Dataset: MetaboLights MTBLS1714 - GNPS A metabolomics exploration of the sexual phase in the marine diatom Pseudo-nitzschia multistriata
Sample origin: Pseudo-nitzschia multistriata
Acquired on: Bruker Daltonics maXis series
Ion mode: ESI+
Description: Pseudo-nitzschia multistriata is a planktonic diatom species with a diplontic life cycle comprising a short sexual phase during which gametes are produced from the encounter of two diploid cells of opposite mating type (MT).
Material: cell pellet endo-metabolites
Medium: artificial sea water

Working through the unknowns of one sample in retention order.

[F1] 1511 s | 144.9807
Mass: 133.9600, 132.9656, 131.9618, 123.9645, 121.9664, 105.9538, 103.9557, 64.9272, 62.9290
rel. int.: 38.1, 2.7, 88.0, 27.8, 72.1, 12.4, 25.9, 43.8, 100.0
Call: Likely inorganic or metal-containing ion. Estimated probability 0.80.

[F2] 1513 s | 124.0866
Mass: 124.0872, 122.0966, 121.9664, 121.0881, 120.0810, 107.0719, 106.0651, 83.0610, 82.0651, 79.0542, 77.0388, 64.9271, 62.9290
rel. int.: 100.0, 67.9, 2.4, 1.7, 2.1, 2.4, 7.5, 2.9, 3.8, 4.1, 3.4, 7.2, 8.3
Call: Best ion formula, uncertain: C6H10N3+.

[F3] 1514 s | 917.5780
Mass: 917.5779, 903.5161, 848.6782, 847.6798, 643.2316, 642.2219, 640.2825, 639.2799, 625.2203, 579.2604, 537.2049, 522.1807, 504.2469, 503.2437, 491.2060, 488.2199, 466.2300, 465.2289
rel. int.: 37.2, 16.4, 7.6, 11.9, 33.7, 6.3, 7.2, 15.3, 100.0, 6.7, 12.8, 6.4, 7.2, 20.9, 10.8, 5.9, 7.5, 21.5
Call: Best ion formula, uncertain: C56H77N4O7+. A better scan would help confirm this. Some main peaks are unassigned, so the spectrum may be mixed.

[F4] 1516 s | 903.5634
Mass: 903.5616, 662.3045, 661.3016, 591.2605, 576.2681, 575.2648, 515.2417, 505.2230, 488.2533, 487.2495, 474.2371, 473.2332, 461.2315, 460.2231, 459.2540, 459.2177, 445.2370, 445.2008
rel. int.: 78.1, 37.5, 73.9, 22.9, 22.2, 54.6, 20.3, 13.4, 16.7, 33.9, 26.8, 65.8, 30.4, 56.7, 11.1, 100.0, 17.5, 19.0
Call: Best ion formula, uncertain: C55H75N4O7+. Estimated probability 0.65.
Peak assignments: m/z 903.5616 C55H75N4O7+ precursor; m/z 661.3016 C39H41N4O6+; m/z 591.2605 C35H35N4O5+; m/z 575.2648 C35H35N4O4+; m/z 515.2417 C30H33N3O5+•; m/z 460.2231 C27H30N3O4+; m/z 445.2370 C29H33O4+; m/z 445.2008 C28H29O5+

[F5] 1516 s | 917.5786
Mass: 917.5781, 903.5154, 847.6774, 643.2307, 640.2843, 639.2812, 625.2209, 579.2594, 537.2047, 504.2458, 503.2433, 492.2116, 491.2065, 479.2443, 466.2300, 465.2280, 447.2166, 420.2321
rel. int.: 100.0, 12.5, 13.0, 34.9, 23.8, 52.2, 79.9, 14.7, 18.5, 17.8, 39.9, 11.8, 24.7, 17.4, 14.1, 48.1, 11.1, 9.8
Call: Best ion formula, uncertain: C56H77N4O7+. A better scan would help confirm this. Estimated probability 0.69.
Peak assignments: m/z 917.5781 C56H77N4O7+ precursor; m/z 639.2812 C36H39N4O7+; m/z 579.2594 C34H35N4O5+; m/z 491.2065 C29H31O7+; m/z 447.2166 C28H31O5+; m/z 420.2321 C30H30NO+
Possible structures for C56H76N4O7 [M+H]+ (probability): C=Cc1c(C)c2cc3nc(c4c5nc(cc6[nH]c(cc1[nH]2)c(C)c6CC)C(C)=C5C(=O)OC4(OC)C(=O)OC)C(CCC(=O)OCC=C(C)CCCC(C)CCCC(C)CCCC(C)C)C3C (0.31); C=Cc1c2[nH]c(c1C)C=C1N=C(C(=C(O)C(=O)OC)C3=NC(=CC4=NC(=C2)C(C)=C4CC)C(C)=C3C(=O)OC)C(CCC(=O)OCC=C(C)CCCC(C)CCCC(C)CCCC(C)C)C1C (0.03); something else (0.66)

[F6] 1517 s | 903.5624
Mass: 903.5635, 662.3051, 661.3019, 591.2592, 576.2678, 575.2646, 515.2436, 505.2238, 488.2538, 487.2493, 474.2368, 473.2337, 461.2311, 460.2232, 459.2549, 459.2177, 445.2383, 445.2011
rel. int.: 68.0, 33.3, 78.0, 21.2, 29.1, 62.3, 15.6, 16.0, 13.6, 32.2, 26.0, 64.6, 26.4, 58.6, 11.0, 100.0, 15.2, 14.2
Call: Best ion formula, uncertain: C55H75N4O7+. Estimated probability 0.65.
Peak assignments: m/z 903.5635 C55H75N4O7+ precursor; m/z 661.3019 C39H41N4O6+; m/z 591.2592 C35H35N4O5+; m/z 575.2646 C35H35N4O4+; m/z 461.2311 C27H31N3O4+•; m/z 460.2232 C27H30N3O4+; m/z 445.2011 C28H29O5+

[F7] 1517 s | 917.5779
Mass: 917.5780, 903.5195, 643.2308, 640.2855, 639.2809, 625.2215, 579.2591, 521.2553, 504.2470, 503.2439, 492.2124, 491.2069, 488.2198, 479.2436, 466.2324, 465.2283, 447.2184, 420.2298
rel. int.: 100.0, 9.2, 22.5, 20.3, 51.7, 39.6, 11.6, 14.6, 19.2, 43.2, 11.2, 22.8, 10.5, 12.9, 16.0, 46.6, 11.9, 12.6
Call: Best ion formula, uncertain: C56H77N4O7+. A better scan would help confirm this. Estimated probability 0.69.
Peak assignments: m/z 917.5780 C56H77N4O7+ precursor; m/z 639.2809 C36H39N4O7+; m/z 579.2591 C34H35N4O5+
Possible structures for C56H76N4O7 [M+H]+ (probability): C=Cc1c(C)c2cc3nc(c4c5nc(cc6[nH]c(cc1[nH]2)c(C)c6CC)C(C)=C5C(=O)OC4(OC)C(=O)OC)C(CCC(=O)OCC=C(C)CCCC(C)CCCC(C)CCCC(C)C)C3C (0.31); C=Cc1c2[nH]c(c1C)C=C1N=C(C(=C(O)C(=O)OC)C3=NC(=CC4=NC(=C2)C(C)=C4CC)C(C)=C3C(=O)OC)C(CCC(=O)OCC=C(C)CCCC(C)CCCC(C)CCCC(C)C)C1C (0.03); something else (0.66)

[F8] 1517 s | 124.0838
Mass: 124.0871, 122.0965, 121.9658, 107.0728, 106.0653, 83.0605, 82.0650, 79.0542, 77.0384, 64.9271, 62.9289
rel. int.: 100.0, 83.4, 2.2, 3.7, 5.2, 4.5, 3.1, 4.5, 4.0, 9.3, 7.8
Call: Not annotated.

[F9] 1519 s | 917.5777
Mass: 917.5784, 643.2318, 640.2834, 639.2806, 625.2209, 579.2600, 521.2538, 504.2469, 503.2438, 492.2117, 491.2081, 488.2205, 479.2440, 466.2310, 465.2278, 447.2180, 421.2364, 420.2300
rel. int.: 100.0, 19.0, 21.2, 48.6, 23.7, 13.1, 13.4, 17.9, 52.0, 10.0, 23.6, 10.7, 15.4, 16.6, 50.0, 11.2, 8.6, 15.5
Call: Best ion formula, uncertain: C56H77N4O7+. A better scan would help confirm this. Estimated probability 0.69.
Peak assignments: m/z 917.5784 C56H77N4O7+ precursor; m/z 639.2806 C36H39N4O7+; m/z 579.2600 C34H35N4O5+; m/z 421.2364 C25H31N3O3+•
Possible structures for C56H76N4O7 [M+H]+ (probability): C=Cc1c(C)c2cc3nc(c4c5nc(cc6[nH]c(cc1[nH]2)c(C)c6CC)C(C)=C5C(=O)OC4(OC)C(=O)OC)C(CCC(=O)OCC=C(C)CCCC(C)CCCC(C)CCCC(C)C)C3C (0.31); C=Cc1c2[nH]c(c1C)C=C1N=C(C(=C(O)C(=O)OC)C3=NC(=CC4=NC(=C2)C(C)=C4CC)C(C)=C3C(=O)OC)C(CCC(=O)OCC=C(C)CCCC(C)CCCC(C)CCCC(C)C)C1C (0.03); something else (0.66)

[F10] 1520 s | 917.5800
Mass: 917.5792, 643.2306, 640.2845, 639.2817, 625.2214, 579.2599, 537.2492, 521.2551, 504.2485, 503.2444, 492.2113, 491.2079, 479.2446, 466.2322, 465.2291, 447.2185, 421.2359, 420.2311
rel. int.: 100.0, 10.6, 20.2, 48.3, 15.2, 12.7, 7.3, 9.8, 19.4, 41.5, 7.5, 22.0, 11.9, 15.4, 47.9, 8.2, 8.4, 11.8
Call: Best ion formula, uncertain: C56H77N4O7+. Estimated probability 0.71.
Peak assignments: m/z 917.5792 C56H77N4O7+ precursor; m/z 639.2817 C36H39N4O7+; m/z 579.2599 C34H35N4O5+; m/z 537.2492 C32H33N4O4+; m/z 421.2359 C25H31N3O3+•
Possible structures for C56H76N4O7 [M+H]+ (probability): C=Cc1c(C)c2cc3nc(c4c5nc(cc6[nH]c(cc1[nH]2)c(C)c6CC)C(C)=C5C(=O)OC4(OC)C(=O)OC)C(CCC(=O)OCC=C(C)CCCC(C)CCCC(C)CCCC(C)C)C3C (0.49); C=Cc1c2[nH]c(c1C)C=C1N=C(C(=C(O)C(=O)OC)C3=NC(=CC4=NC(=C2)C(C)=C4CC)C(C)=C3C(=O)OC)C(CCC(=O)OCC=C(C)CCCC(C)CCCC(C)CCCC(C)C)C1C (0.04); something else (0.47)

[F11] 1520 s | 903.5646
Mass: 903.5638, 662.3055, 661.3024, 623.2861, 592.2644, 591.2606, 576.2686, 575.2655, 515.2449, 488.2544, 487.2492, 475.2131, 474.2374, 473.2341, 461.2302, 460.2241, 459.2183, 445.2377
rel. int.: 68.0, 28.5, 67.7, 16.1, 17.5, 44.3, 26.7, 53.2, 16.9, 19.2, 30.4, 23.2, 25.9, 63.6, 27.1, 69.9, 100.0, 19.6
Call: Best ion formula, uncertain: C55H75N4O7+. Estimated probability 0.65.
Peak assignments: m/z 903.5638 C55H75N4O7+ precursor; m/z 661.3024 C39H41N4O6+; m/z 623.2861 C36H39N4O6+; m/z 591.2606 C35H35N4O5+; m/z 575.2655 C35H35N4O4+; m/z 488.2544 C29H34N3O4+; m/z 460.2241 C27H30N3O4+; m/z 445.2377 C29H33O4+

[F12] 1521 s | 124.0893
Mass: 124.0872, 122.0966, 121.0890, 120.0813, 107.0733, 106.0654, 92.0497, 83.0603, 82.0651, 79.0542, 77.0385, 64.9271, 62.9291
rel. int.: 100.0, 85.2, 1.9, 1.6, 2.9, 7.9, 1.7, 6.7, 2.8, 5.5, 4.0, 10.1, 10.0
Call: By mass alone: 79.0542 C6H7+.

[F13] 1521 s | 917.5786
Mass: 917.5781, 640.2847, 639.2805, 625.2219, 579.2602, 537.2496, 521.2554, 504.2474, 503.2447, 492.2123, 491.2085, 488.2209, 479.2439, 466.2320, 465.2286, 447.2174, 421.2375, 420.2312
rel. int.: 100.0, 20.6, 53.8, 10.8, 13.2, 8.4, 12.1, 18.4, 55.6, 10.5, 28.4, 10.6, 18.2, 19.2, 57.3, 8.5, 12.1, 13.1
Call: Best ion formula, uncertain: C56H77N4O7+. Estimated probability 0.71.
Peak assignments: m/z 917.5781 C56H77N4O7+ precursor; m/z 639.2805 C36H39N4O7+; m/z 579.2602 C34H35N4O5+; m/z 537.2496 C32H33N4O4+; m/z 421.2375 C27H33O4+
Possible structures for C56H76N4O7 [M+H]+ (probability): C=Cc1c(C)c2cc3nc(c4c5nc(cc6[nH]c(cc1[nH]2)c(C)c6CC)C(C)=C5C(=O)OC4(OC)C(=O)OC)C(CCC(=O)OCC=C(C)CCCC(C)CCCC(C)CCCC(C)C)C3C (0.49); C=Cc1c2[nH]c(c1C)C=C1N=C(C(=C(O)C(=O)OC)C3=NC(=CC4=NC(=C2)C(C)=C4CC)C(C)=C3C(=O)OC)C(CCC(=O)OCC=C(C)CCCC(C)CCCC(C)CCCC(C)C)C1C (0.04); something else (0.47)

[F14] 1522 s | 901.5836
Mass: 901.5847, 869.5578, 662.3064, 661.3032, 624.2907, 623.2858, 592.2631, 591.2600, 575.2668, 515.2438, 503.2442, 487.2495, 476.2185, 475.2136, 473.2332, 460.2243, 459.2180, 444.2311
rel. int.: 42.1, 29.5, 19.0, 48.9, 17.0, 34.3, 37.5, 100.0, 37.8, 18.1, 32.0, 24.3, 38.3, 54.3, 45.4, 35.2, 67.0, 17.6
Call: Best ion formula, uncertain: C56H77N4O6+. Likely class: Tetrapyrroles and derivatives. Estimated probability 0.54.
Peak assignments: m/z 901.5847 C56H77N4O6+ precursor; m/z 869.5578 C55H73N4O5+ (loss of CH4O); m/z 661.3032 C39H41N4O6+; m/z 623.2858 C36H39N4O6+; m/z 591.2600 C35H35N4O5+; m/z 575.2668 C35H35N4O4+; m/z 476.2185 C27H30N3O5+; m/z 460.2243 C27H30N3O4+

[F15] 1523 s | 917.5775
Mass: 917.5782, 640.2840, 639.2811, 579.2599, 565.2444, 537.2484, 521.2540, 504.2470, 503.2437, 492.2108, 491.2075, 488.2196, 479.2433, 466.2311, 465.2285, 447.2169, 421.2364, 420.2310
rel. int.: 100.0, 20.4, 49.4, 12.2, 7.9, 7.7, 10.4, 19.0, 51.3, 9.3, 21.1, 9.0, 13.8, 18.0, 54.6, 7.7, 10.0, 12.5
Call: Best ion formula, uncertain: C56H77N4O7+. Estimated probability 0.71.
Peak assignments: m/z 917.5782 C56H77N4O7+ precursor; m/z 639.2811 C36H39N4O7+; m/z 579.2599 C34H35N4O5+; m/z 565.2444 C33H33N4O5+; m/z 537.2484 C29H35N3O7+•; m/z 488.2196 C28H30N3O5+; m/z 447.2169 C28H31O5+; m/z 421.2364 C25H31N3O3+•
Possible structures for C56H76N4O7 [M+H]+ (probability): C=Cc1c(C)c2cc3nc(c4c5nc(cc6[nH]c(cc1[nH]2)c(C)c6CC)C(C)=C5C(=O)OC4(OC)C(=O)OC)C(CCC(=O)OCC=C(C)CCCC(C)CCCC(C)CCCC(C)C)C3C (0.49); C=Cc1c2[nH]c(c1C)C=C1N=C(C(=C(O)C(=O)OC)C3=NC(=CC4=NC(=C2)C(C)=C4CC)C(C)=C3C(=O)OC)C(CCC(=O)OCC=C(C)CCCC(C)CCCC(C)CCCC(C)C)C1C (0.04); something else (0.47)

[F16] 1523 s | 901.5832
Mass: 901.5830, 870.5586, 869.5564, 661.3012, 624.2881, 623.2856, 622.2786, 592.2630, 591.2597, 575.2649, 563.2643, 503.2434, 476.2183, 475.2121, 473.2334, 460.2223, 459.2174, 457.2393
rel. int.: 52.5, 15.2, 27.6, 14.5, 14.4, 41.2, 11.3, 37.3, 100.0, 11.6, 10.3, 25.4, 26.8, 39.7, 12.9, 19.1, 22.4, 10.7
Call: Best ion formula, uncertain: C56H77N4O6+. Estimated probability 0.53.
Peak assignments: m/z 901.5830 C56H77N4O6+ precursor; m/z 869.5564 C55H73N4O5+ (loss of CH4O); m/z 661.3012 C39H41N4O6+; m/z 623.2856 C36H39N4O6+; m/z 622.2786 C36H38N4O6+•; m/z 591.2597 C35H35N4O5+; m/z 575.2649 C35H35N4O4+; m/z 563.2643 C34H35N4O4+; m/z 476.2183 C27H30N3O5+; m/z 460.2223 C27H30N3O4+
Possible structures for C56H76N4O6 [M+H]+ (probability): C=CC1=C(C)C2=NC1=CC1=NC(=CC3=C(C)C4=C(O)C(OC)(C(=O)OC)C(=C5NC(=C2)C(C)C5CCC(=O)OCC=C(C)CCCC(C)CCCC(C)CCCC(C)C)C4=N3)C(CC)=C1C (0.08); CCC1=C(C)C2=NC1=CC1=C(C)C3=C(O)C(C(=O)OC)C(=C4NC(=CC5=NC(=C2)C(C(C)=O)=C5C)C(C)C4CCC(=O)OCCC=C(C)CCCC(C)CCCC(C)CCCC(C)C)C3=N1 (0.05); something else (0.87)

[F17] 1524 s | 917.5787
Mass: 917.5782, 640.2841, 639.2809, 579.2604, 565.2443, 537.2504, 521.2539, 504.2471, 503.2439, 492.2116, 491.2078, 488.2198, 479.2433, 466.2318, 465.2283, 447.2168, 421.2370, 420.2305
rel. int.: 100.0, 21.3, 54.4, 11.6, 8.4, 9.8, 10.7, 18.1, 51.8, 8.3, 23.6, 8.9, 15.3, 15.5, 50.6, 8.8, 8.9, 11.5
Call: Best ion formula, uncertain: C56H77N4O7+. Estimated probability 0.71.
Peak assignments: m/z 917.5782 C56H77N4O7+ precursor; m/z 639.2809 C36H39N4O7+; m/z 579.2604 C34H35N4O5+; m/z 565.2443 C33H33N4O5+; m/z 537.2504 C32H33N4O4+; m/z 447.2168 C28H31O5+; m/z 421.2370 C27H33O4+
Possible structures for C56H76N4O7 [M+H]+ (probability): C=Cc1c(C)c2cc3nc(c4c5nc(cc6[nH]c(cc1[nH]2)c(C)c6CC)C(C)=C5C(=O)OC4(OC)C(=O)OC)C(CCC(=O)OCC=C(C)CCCC(C)CCCC(C)CCCC(C)C)C3C (0.49); C=Cc1c2[nH]c(c1C)C=C1N=C(C(=C(O)C(=O)OC)C3=NC(=CC4=NC(=C2)C(C)=C4CC)C(C)=C3C(=O)OC)C(CCC(=O)OCC=C(C)CCCC(C)CCCC(C)CCCC(C)C)C1C (0.04); something else (0.47)

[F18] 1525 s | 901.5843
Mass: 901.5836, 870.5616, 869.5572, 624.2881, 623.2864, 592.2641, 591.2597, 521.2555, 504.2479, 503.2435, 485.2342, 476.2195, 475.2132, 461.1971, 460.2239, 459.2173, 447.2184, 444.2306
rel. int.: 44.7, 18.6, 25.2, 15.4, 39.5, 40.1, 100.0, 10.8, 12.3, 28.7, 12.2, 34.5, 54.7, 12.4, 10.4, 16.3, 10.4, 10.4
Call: Best ion formula, uncertain: C56H77N4O6+. Estimated probability 0.53.
Peak assignments: m/z 901.5836 C56H77N4O6+ precursor; m/z 869.5572 C55H73N4O5+ (loss of CH4O); m/z 623.2864 C36H39N4O6+; m/z 591.2597 C35H35N4O5+; m/z 521.2555 C32H33N4O3+; m/z 476.2195 C27H30N3O5+; m/z 460.2239 C27H30N3O4+
Possible structures for C56H76N4O6 [M+H]+ (probability): C=CC1=C(C)C2=NC1=CC1=NC(=CC3=C(C)C4=C(O)C(OC)(C(=O)OC)C(=C5NC(=C2)C(C)C5CCC(=O)OCC=C(C)CCCC(C)CCCC(C)CCCC(C)C)C4=N3)C(CC)=C1C (0.08); CCC1=C(C)C2=NC1=CC1=C(C)C3=C(O)C(C(=O)OC)C(=C4NC(=CC5=NC(=C2)C(C(C)=O)=C5C)C(C)C4CCC(=O)OCCC=C(C)CCCC(C)CCCC(C)CCCC(C)C)C3=N1 (0.05); something else (0.87)

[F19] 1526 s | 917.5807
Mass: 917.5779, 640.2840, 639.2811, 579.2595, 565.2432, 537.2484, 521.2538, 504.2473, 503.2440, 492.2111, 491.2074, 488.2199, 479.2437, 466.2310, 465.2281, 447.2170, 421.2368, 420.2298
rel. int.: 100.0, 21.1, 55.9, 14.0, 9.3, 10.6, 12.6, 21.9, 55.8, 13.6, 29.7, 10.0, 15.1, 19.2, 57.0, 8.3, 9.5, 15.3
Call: C56H77N4O7+; most likely C56H76N4O7 as [M+H]+. No structure assigned. Estimated probability 0.70.
Peak assignments: m/z 917.5779 C56H77N4O7+ precursor; m/z 639.2811 C36H39N4O7+; m/z 579.2595 C34H35N4O5+; m/z 537.2484 C29H35N3O7+•
Possible structures for C56H76N4O7 [M+H]+ (probability): C=Cc1c(C)c2cc3nc(c4c5nc(cc6[nH]c(cc1[nH]2)c(C)c6CC)C(C)=C5C(=O)OC4(OC)C(=O)OC)C(CCC(=O)OCC=C(C)CCCC(C)CCCC(C)CCCC(C)C)C3C (0.49); C=Cc1c2[nH]c(c1C)C=C1N=C(C(=C(O)C(=O)OC)C3=NC(=CC4=NC(=C2)C(C)=C4CC)C(C)=C3C(=O)OC)C(CCC(=O)OCC=C(C)CCCC(C)CCCC(C)CCCC(C)C)C1C (0.04); something else (0.47)

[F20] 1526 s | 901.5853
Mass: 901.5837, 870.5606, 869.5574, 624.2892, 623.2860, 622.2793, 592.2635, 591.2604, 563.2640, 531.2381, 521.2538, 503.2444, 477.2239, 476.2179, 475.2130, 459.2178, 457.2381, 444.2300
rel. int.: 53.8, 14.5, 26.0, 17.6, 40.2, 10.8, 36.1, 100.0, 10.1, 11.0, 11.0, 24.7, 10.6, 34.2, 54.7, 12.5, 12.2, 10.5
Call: Best ion formula, uncertain: C56H77N4O6+. Estimated probability 0.53.
Peak assignments: m/z 901.5837 C56H77N4O6+ precursor; m/z 869.5574 C55H73N4O5+ (loss of CH4O); m/z 623.2860 C36H39N4O6+; m/z 622.2793 C36H38N4O6+•; m/z 591.2604 C35H35N4O5+; m/z 531.2381 C33H31N4O3+; m/z 521.2538 C32H33N4O3+; m/z 476.2179 C27H30N3O5+
Possible structures for C56H76N4O6 [M+H]+ (probability): C=CC1=C(C)C2=NC1=CC1=NC(=CC3=C(C)C4=C(O)C(OC)(C(=O)OC)C(=C5NC(=C2)C(C)C5CCC(=O)OCC=C(C)CCCC(C)CCCC(C)CCCC(C)C)C4=N3)C(CC)=C1C (0.08); CCC1=C(C)C2=NC1=CC1=C(C)C3=C(O)C(C(=O)OC)C(=C4NC(=CC5=NC(=C2)C(C(C)=O)=C5C)C(C)C4CCC(=O)OCCC=C(C)CCCC(C)CCCC(C)CCCC(C)C)C3=N1 (0.05); something else (0.87)

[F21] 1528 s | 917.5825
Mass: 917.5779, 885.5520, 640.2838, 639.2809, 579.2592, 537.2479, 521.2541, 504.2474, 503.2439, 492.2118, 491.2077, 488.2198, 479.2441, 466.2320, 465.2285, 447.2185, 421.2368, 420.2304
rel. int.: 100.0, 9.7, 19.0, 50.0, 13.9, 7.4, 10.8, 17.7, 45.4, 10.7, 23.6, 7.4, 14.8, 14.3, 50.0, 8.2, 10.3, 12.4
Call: Best ion formula, uncertain: C56H77N4O7+. A better scan would help confirm this. Estimated probability 0.65.
Peak assignments: m/z 917.5779 C56H77N4O7+ precursor; m/z 885.5520 C55H73N4O6+ (loss of CH4O); m/z 639.2809 C36H39N4O7+; m/z 579.2592 C34H35N4O5+; m/z 537.2479 C29H35N3O7+•
Possible structures for C56H76N4O7 [M+H]+ (probability): C=Cc1c(C)c2cc3nc(c4c5nc(cc6[nH]c(cc1[nH]2)c(C)c6CC)C(C)=C5C(=O)OC4(OC)C(=O)OC)C(CCC(=O)OCC=C(C)CCCC(C)CCCC(C)CCCC(C)C)C3C (0.26); something else (0.74)

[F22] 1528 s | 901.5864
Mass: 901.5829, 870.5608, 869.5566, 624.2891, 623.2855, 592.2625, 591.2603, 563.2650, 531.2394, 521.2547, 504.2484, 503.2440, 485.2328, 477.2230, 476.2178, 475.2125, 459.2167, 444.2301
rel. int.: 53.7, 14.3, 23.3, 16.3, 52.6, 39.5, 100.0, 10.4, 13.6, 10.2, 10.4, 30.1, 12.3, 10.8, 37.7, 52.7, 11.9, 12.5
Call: Best ion formula, uncertain: C56H77N4O6+. Estimated probability 0.53.
Peak assignments: m/z 901.5829 C56H77N4O6+ precursor; m/z 869.5566 C55H73N4O5+ (loss of CH4O); m/z 623.2855 C36H39N4O6+; m/z 591.2603 C35H35N4O5+; m/z 563.2650 C34H35N4O4+; m/z 531.2394 C33H31N4O3+; m/z 521.2547 C32H33N4O3+; m/z 476.2178 C27H30N3O5+; m/z 459.2167 C29H31O5+
Possible structures for C56H76N4O6 [M+H]+ (probability): C=CC1=C(C)C2=NC1=CC1=NC(=CC3=C(C)C4=C(O)C(OC)(C(=O)OC)C(=C5NC(=C2)C(C)C5CCC(=O)OCC=C(C)CCCC(C)CCCC(C)CCCC(C)C)C4=N3)C(CC)=C1C (0.08); CCC1=C(C)C2=NC1=CC1=C(C)C3=C(O)C(C(=O)OC)C(=C4NC(=CC5=NC(=C2)C(C(C)=O)=C5C)C(C)C4CCC(=O)OCCC=C(C)CCCC(C)CCCC(C)CCCC(C)C)C3=N1 (0.05); something else (0.87)

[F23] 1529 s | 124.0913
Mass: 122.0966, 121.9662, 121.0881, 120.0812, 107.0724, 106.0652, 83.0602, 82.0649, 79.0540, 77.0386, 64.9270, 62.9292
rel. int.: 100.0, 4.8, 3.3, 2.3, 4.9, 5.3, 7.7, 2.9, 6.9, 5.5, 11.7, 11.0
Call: Unassigned.

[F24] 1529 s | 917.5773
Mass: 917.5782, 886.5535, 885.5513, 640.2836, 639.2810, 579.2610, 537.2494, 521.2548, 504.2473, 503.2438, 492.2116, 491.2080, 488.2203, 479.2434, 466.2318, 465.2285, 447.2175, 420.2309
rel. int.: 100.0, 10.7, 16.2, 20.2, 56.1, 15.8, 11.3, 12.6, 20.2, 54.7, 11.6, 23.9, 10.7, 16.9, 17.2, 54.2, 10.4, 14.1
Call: C56H77N4O7+; most likely C56H76N4O7 as [M+H]+. No structure assigned. Estimated probability 0.71.
Peak assignments: m/z 917.5782 C56H77N4O7+ precursor; m/z 885.5513 C55H73N4O6+ (loss of CH4O); m/z 639.2810 C36H39N4O7+; m/z 579.2610 C34H35N4O5+; m/z 537.2494 C32H33N4O4+
Possible structures for C56H76N4O7 [M+H]+ (probability): C=Cc1c(C)c2cc3nc(c4c5nc(cc6[nH]c(cc1[nH]2)c(C)c6CC)C(C)=C5C(=O)OC4(OC)C(=O)OC)C(CCC(=O)OCC=C(C)CCCC(C)CCCC(C)CCCC(C)C)C3C (0.49); C=Cc1c2[nH]c(c1C)C=C1N=C(C(=C(O)C(=O)OC)C3=NC(=CC4=NC(=C2)C(C)=C4CC)C(C)=C3C(=O)OC)C(CCC(=O)OCC=C(C)CCCC(C)CCCC(C)CCCC(C)C)C1C (0.04); something else (0.47)

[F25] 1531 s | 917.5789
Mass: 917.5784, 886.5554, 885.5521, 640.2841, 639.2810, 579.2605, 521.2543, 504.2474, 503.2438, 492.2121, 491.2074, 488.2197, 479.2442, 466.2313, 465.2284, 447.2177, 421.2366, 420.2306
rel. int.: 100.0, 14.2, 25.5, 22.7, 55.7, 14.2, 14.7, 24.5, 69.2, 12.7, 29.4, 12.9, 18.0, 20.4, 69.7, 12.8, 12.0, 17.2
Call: C56H77N4O7+; most likely C56H76N4O7 as [M+H]+. No structure assigned. Estimated probability 0.71.
Peak assignments: m/z 917.5784 C56H77N4O7+ precursor; m/z 885.5521 C55H73N4O6+ (loss of CH4O); m/z 639.2810 C36H39N4O7+; m/z 579.2605 C34H35N4O5+; m/z 488.2197 C28H30N3O5+
Possible structures for C56H76N4O7 [M+H]+ (probability): C=Cc1c(C)c2cc3nc(c4c5nc(cc6[nH]c(cc1[nH]2)c(C)c6CC)C(C)=C5C(=O)OC4(OC)C(=O)OC)C(CCC(=O)OCC=C(C)CCCC(C)CCCC(C)CCCC(C)C)C3C (0.49); C=Cc1c2[nH]c(c1C)C=C1N=C(C(=C(O)C(=O)OC)C3=NC(=CC4=NC(=C2)C(C)=C4CC)C(C)=C3C(=O)OC)C(CCC(=O)OCC=C(C)CCCC(C)CCCC(C)CCCC(C)C)C1C (0.04); something else (0.47)
